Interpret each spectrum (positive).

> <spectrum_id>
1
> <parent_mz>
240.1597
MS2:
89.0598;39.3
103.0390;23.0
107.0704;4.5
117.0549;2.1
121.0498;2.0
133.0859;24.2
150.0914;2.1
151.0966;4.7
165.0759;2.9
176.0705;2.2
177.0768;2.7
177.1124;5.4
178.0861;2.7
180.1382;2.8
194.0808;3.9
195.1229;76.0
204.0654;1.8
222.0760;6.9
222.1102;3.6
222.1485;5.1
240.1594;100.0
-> The ion is C13H22NO3+. This scan alone may not settle the call. Confidence 0.92. It comes off at 1.6 min.
Peaks:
  103.0390 = C4H7O3+ (C9H15N lost)
  107.0704 = C4H11O3+ (C9H11N lost)
  222.1485 = C13H20NO2+ (H2O lost)
  240.1594 = precursor

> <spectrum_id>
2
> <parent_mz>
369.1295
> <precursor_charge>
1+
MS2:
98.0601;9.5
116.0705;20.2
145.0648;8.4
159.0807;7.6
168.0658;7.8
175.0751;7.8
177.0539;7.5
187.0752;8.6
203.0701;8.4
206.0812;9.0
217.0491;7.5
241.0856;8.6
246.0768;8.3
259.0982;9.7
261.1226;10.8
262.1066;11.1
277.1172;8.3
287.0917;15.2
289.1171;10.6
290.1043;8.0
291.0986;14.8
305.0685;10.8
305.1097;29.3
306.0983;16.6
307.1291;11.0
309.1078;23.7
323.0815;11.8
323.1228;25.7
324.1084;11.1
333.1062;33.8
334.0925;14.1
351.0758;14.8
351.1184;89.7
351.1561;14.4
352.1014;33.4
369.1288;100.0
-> The ion is C16H21N2O8+. This scan alone may not settle the call. Confidence 0.92. It comes off at 1.7 min.
Peaks:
  98.0601 = C5H8NO+
  116.0705 = C5H10NO2+
  145.0648 = C10H9O+
  159.0807 = C11H11O+
  168.0658 = C8H10NO3+
  175.0751 = C11H11O2+ (C5H10N2O6 lost)
  177.0539 = C10H9O3+ (C6H12N2O5 lost)
  187.0752 = C12H11O2+ (C4H10N2O6 lost)
  203.0701 = C12H11O3+ (C4H10N2O5 lost)
  206.0812 = C11H12NO3+ (C5H9NO5 lost)
  217.0491 = C12H9O4+ (C4H12N2O4 lost)
  241.0856 = C15H13O3+ (CH8N2O5 lost)
  246.0768 = C13H12NO4+ (C3H9NO4 lost)
  261.1226 = C14H17N2O3+ (C2H4O5 lost)
  262.1066 = C14H16NO4+ (C2H5NO4 lost)
  291.0986 = C14H15N2O5+ (C2H6O3 lost)
  306.0983 = C15H16NO6+ (CH5NO2 lost)
  307.1291 = C15H19N2O5+ (CH2O3 lost)
  309.1078 = C14H17N2O6+ (C2H4O2 lost)
  324.1084 = C15H18NO7+ (CH3NO lost)
  334.0925 = C16H16NO7+ (H2O + NH3 lost)
  351.1184 = C16H19N2O7+ (H2O lost)
  369.1288 = precursor

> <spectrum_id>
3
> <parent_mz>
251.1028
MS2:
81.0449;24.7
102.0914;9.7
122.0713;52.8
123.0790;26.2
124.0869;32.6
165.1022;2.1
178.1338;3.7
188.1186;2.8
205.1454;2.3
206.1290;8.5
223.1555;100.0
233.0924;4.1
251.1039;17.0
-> The ion is C12H15N2O4+. This scan alone may not settle the call. It comes off at 1.7 min.

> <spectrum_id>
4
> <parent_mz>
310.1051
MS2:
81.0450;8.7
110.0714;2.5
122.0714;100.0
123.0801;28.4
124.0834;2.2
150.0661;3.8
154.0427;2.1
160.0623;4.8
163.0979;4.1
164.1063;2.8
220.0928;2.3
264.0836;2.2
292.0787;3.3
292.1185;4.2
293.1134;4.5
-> Low-mass fragments fit 123.0801 C8H11O+, 122.0714 C6H8N3+, 81.0450 C4H5N2+. It comes off at 1.7 min.

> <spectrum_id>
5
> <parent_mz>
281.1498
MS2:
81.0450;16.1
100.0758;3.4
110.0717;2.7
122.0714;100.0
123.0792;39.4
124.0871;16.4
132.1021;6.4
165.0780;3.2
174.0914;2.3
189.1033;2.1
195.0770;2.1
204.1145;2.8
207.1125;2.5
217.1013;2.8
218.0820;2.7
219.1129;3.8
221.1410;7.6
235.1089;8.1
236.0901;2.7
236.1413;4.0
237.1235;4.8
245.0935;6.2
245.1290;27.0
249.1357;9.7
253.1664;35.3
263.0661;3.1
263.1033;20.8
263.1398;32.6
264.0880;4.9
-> Neutral losses: H2O to 263.1398, 2 H2O to 245.1290. Low-mass fragments fit 132.1021 C6H14NO2+, 124.0871 C6H10N3+, 122.0714 C6H8N3+, 81.0450 C4H5N2+. It comes off at 1.7 min.

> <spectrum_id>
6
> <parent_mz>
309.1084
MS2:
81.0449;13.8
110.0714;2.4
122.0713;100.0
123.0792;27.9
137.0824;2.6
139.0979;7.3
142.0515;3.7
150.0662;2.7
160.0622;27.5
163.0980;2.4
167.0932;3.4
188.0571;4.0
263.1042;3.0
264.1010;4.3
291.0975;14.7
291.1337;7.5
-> The ion is C14H17N2O6+. This scan alone may not settle the call. It comes off at 1.7 min.

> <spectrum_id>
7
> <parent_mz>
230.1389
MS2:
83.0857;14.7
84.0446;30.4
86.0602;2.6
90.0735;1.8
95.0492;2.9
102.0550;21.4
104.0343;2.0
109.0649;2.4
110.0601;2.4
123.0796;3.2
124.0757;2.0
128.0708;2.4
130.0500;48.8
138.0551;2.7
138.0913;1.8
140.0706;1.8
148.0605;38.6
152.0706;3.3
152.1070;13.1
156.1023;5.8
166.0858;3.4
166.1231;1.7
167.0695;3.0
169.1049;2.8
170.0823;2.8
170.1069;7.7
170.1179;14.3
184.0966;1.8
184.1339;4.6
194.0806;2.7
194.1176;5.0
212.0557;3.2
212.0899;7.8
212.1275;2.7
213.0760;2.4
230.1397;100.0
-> [M+H]+ of C11H19NO4, probably 2-(cyclohexylamino)pentanedioic acid, O=C(O)CCC(NC1CCCCC1)C(=O)O. Confidence 0.70. It comes off at 1.8 min.
Peaks:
  83.0857 = C6H11+ (C5H9NO4 lost)
  84.0446 = C4H6NO+ (C7H14O3 lost)
  86.0602 = C4H8NO+ (C7H12O3 lost)
  95.0492 = C6H7O+ (C5H13NO3 lost)
  102.0550 = C4H8NO2+ (C7H12O2 lost)
  104.0343 = C3H6NO3+ (C8H14O lost)
  109.0649 = C7H9O+ (C4H11NO3 lost)
  110.0601 = C6H8NO+ (C5H12O3 lost)
  123.0796 = C8H11O+ (C3H9NO3 lost)
  124.0757 = C7H10NO+ (C4H10O3 lost)
  128.0708 = C6H10NO2+ (C5H10O2 lost)
  130.0500 = C5H8NO3+ (C6H12O lost)
  148.0605 = C5H10NO4+ (C6H10 lost)
  152.0706 = C8H10NO2+ (C3H10O2 lost)
  152.1070 = C9H14NO+ (C2H6O3 lost)
  156.1023 = C8H14NO2+ (C3H6O2 lost)
  166.0858 = C9H12NO2+ (C2H8O2 lost)
  167.0695 = C9H11O3+ (C2H9NO lost)
  170.1179 = C9H16NO2+ (C2H4O2 lost)
  184.1339 = C10H18NO2+ (CH2O2 lost)
  194.1176 = C11H16NO2+ (2 H2O lost)
  212.1275 = C11H18NO3+ (H2O lost)
  230.1397 = precursor
Possible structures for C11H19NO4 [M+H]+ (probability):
  2-(cyclohexylamino)pentanedioic acid, O=C(O)CCC(NC1CCCCC1)C(=O)O: 70%
  something else: 30%

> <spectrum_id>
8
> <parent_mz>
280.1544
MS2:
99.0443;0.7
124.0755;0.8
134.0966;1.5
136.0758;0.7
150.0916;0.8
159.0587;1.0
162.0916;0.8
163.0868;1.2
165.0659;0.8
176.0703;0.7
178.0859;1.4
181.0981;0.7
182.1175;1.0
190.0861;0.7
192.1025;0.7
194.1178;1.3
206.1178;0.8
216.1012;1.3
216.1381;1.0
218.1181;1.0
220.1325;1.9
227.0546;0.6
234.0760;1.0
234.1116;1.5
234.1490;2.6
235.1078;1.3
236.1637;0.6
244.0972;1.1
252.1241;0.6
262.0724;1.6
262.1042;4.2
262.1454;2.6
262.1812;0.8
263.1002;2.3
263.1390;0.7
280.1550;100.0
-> The ion is C15H22NO4+. It comes off at 1.8 min.

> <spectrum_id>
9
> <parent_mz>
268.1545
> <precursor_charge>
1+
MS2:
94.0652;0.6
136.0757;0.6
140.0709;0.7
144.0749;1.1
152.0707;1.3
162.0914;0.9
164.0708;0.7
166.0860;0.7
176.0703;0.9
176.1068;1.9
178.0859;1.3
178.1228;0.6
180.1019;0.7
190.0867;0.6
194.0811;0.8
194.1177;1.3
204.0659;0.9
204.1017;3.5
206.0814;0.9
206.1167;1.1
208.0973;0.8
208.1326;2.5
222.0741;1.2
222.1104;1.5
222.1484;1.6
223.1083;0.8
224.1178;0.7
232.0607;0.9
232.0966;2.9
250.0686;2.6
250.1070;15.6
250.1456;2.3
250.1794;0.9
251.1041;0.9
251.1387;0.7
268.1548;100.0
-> The ion is C14H22NO4+. It comes off at 1.8 min.

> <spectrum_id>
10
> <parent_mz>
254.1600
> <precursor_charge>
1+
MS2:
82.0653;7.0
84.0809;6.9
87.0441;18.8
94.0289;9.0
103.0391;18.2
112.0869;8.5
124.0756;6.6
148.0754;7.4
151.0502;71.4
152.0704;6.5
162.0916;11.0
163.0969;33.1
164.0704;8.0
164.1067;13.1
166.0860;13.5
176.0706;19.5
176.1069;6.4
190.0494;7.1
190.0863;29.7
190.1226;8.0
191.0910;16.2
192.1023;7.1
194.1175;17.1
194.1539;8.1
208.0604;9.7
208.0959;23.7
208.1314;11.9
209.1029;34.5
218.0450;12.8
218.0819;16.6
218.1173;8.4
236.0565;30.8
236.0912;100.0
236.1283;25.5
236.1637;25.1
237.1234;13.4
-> The ion is C10H24NO6+. This scan alone may not settle the call. It comes off at 1.9 min.

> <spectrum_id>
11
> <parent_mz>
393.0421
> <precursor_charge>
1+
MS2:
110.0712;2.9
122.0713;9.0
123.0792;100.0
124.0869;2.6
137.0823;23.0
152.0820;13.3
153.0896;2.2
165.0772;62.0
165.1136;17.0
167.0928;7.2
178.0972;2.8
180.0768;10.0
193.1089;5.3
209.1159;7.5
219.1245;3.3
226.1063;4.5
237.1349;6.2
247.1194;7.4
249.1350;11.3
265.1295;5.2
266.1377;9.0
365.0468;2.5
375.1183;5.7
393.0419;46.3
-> Low-mass fragments fit 167.0928 C7H11N4O+, 165.1136 C8H13N4+, 152.0820 C7H10N3O+, 137.0823 C6H9N4+, 122.0713 C6H8N3+. Candidate ion formulas, none certain: C16H14ClN4O4S+, score 0.10. It comes off at 1.9 min.

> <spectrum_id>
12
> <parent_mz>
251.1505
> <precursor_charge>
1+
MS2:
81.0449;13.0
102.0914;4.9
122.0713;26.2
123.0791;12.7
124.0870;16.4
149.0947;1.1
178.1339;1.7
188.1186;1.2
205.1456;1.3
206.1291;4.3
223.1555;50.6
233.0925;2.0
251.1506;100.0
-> Likely formula C12H18N4O2 ([M+H]+, ion C12H19N4O2+). Confidence 0.74. It comes off at 1.9 min.
Peaks:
  81.0449 = C4H5N2+ (C8H14N2O2 lost)
  102.0914 = C5H12NO+ (C7H7N3O lost)
  122.0713 = C6H8N3+ (C6H11NO2 lost)
  123.0791 = C6H9N3+•
  124.0870 = C6H10N3+ (C6H9NO2 lost)
  206.1291 = C11H16N3O+ (CH3NO lost)
  223.1555 = C11H19N4O+ (CO lost)
  251.1506 = precursor
Possible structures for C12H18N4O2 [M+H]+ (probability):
  CC(=CCCO)N(C=O)Cc1cnc(C)nc1N: 19%
  CCC(=O)C(C)N(C=O)Cc1cnc(C)nc1N (in silico): 9%
  something else: 72%

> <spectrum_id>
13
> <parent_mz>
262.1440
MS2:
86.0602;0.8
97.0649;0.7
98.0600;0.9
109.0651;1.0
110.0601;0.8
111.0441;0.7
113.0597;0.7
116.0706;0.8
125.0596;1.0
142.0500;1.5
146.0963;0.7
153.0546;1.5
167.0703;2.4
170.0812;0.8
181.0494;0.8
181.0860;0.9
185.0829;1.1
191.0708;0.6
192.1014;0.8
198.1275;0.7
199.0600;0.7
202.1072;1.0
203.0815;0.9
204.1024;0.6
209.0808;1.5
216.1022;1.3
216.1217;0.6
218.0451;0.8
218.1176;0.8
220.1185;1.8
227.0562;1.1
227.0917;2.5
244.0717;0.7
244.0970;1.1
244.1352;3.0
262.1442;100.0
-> The ion is C15H20NO3+. Confidence 0.97. It comes off at 1.9 min.
Peaks:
  86.0602 = C4H8NO+ (C11H12O2 lost)
  97.0649 = C6H9O+ (C9H11NO2 lost)
  98.0600 = C5H8NO+ (C10H12O2 lost)
  109.0651 = C7H9O+ (C8H11NO2 lost)
  110.0601 = C6H8NO+ (C9H12O2 lost)
  111.0441 = C6H7O2+ (C9H13NO lost)
  113.0597 = C6H9O2+ (C9H11NO lost)
  116.0706 = C5H10NO2+ (C10H10O lost)
  125.0596 = C7H9O2+ (C8H11NO lost)
  142.0500 = C6H8NO3+ (C9H12 lost)
  146.0963 = C10H12N+ (C5H8O3 lost)
  153.0546 = C8H9O3+ (C7H11N lost)
  167.0703 = C9H11O3+ (C6H9N lost)
  170.0812 = C8H12NO3+ (C7H8 lost)
  181.0860 = C10H13O3+ (C5H7N lost)
  185.0829 = C12H11NO+•
  191.0708 = C11H11O3+ (C4H9N lost)
  192.1014 = C11H14NO2+ (C4H6O lost)
  198.1275 = C14H16N+ (CH2O2 + H2O lost)
  204.1024 = C12H14NO2+ (C3H6O lost)
  216.1022 = C13H14NO2+ (C2H6O lost)
  218.1176 = C13H16NO2+ (C2H4O lost)
  262.1442 = precursor

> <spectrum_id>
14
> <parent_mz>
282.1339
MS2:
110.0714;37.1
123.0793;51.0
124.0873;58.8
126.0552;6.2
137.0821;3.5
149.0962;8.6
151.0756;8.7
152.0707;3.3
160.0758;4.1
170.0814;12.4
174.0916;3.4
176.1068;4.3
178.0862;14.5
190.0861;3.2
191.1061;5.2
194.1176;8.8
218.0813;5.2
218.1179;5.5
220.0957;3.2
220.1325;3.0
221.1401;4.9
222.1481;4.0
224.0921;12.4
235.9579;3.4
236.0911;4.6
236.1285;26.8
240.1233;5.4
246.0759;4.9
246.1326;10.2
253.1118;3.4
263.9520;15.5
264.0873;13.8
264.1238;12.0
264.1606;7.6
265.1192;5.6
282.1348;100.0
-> Likely formula C14H19NO5 ([M+H]+, ion C14H20NO5+). It comes off at 2.0 min.

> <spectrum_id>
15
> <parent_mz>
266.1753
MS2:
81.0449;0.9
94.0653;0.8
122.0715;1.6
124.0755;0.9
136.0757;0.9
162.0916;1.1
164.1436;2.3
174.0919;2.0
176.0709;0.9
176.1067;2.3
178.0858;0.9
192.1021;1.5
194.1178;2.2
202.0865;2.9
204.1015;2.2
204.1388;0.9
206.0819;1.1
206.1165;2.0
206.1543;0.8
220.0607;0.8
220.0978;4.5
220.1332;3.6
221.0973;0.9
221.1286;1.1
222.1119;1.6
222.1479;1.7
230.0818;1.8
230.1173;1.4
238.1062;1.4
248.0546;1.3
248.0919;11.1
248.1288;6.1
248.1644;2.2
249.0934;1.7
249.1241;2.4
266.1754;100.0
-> Ion formula probably C15H24NO3+. It comes off at 2.0 min.

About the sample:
Source given for the study: environmental samples
MS platform: Q Exactive
Preparation in this study: Seawater filtered (0.2 um Sterivex), acidified to pH 2, extracted on PPL cartridges, eluted with methanol; analysed by UHPLC-Q Exactive orbitrap LC-MS/MS.
Material: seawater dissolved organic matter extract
Setting: dark incubation experiment
Extract: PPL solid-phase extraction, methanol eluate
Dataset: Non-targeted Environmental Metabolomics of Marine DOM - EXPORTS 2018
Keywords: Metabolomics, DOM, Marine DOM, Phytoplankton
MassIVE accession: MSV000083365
